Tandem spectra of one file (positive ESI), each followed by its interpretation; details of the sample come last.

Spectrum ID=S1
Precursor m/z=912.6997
> 85.1019,90 = C6H13+
> 87.0447,114 = C4H7O2+
> 89.0604,199
> 91.0582,107
> 95.0861,104 = C7H11+
> 113.0601,131 = C6H9O2+
> 199.1694,952 = C12H23O2+
> 200.1729,116
> 227.2006,999 = C14H27O2+
> 228.2041,130
> 255.2319,899 = C16H31O2+
> 256.2353,151
> 283.2631,866 = C18H35O2+
> 284.2664,162
-> Ion formula probably C48H98NO14+. Retention time: 47.8 min.
Ranked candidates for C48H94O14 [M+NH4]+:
CCCCCCCCCCCCCCCC(=O)OCCOCCOCCOCCOCCOCCOCCOCCOCCOCCOCCOC(=O)CCCCCCCCC, p=0.15
CCCCCCCCCCCCCC(=O)OCCOCCOCCOCCOCCOCCOCCOCCOCCOCCOCCOC(=O)CCCCCCCCCCC (in silico), p=0.09
other, p=0.76

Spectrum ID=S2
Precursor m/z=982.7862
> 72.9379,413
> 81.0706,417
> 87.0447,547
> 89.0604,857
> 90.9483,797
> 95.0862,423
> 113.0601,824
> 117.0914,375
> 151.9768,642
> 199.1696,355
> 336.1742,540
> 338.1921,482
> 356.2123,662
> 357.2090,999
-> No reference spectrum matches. No confident formula. Small ions: 89.0604 C4H9O2+, 87.0447 C4H7O2+, 81.0706 C6H9+. Often a marker: 89.0604 (polyethylene glycol unit); isomers are possible. Retention time: 47.8 min.

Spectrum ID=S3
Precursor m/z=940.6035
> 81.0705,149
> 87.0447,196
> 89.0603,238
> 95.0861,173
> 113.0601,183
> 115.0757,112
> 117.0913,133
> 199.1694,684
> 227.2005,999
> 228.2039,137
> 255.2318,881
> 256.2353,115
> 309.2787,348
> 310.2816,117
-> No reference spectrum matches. No confident formula. Small ions: 89.0603 C4H9O2+, 87.0447 C4H7O2+, 81.0705 C6H9+. Often a marker: 89.0603 (polyethylene glycol unit); isomers are possible. Retention time: 47.9 min.

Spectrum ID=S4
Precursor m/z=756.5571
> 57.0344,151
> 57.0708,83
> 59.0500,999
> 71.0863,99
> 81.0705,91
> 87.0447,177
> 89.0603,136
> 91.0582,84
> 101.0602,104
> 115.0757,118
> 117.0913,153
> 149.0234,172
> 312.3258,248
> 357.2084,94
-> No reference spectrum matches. Candidate ion formulas, none certain: C42H79NO8P+ (score 0.26, explains 92%); C42H78NO10+ (score 0.08, explains 92%). Small ions: 89.0603 C4H9O2+, 87.0447 C4H7O2+, 81.0705 C6H9+, 71.0863 C5H11+, 59.0500 C3H7O+, 57.0708 C4H9+, 57.0344 C3H5O+. Retention time: 47.8 min.

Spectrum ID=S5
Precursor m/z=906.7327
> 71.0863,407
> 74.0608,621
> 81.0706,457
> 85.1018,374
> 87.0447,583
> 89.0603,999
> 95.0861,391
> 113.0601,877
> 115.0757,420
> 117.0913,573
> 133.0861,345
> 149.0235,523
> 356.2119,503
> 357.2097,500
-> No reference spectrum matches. No confident formula. Small ions: 89.0603 C4H9O2+, 87.0447 C4H7O2+, 85.1018 C6H13+, 81.0706 C6H9+, 74.0608 C3H8NO+, 71.0863 C5H11+. Often a marker: 89.0603 (polyethylene glycol unit); isomers are possible. Retention time: 47.9 min.

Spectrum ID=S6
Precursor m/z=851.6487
> 71.0862,38
> 73.0476,67
> 91.0579,58
> 95.0861,30
> 149.0234,102
> 167.0553,25
> 227.2005,999 = C14H27O2+
> 228.2038,147
> 255.2316,938 = C16H31O2+
> 256.2350,168
> 285.0096,48 = C7H9O12+
> 299.0612,42
> 355.0692,22
> 359.0286,38
-> Ion formula probably C46H91O13+. This ion alone may not settle the call. Retention time: 47.9 min.

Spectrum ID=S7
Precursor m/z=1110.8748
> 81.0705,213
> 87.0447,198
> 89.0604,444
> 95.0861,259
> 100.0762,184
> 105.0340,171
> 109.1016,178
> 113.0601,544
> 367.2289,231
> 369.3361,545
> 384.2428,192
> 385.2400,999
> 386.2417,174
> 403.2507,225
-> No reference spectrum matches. No confident formula. Small ions: 89.0604 C4H9O2+, 87.0447 C4H7O2+, 81.0705 C6H9+. Often a marker: 89.0604 (polyethylene glycol unit); isomers are possible. Retention time: 47.9 min.

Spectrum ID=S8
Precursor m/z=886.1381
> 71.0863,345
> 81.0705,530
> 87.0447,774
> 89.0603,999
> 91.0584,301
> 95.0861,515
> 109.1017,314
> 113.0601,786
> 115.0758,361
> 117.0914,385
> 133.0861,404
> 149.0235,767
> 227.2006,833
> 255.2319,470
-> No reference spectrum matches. No confident formula. Small ions: 89.0603 C4H9O2+, 87.0447 C4H7O2+, 81.0705 C6H9+, 71.0863 C5H11+. Often a marker: 89.0603 (polyethylene glycol unit); isomers are possible. Retention time: 47.9 min.

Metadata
Source: Theonella swinhoei
Acquired on: Q Exactive
Sample metadata: strain: yellow chemotype
Dataset: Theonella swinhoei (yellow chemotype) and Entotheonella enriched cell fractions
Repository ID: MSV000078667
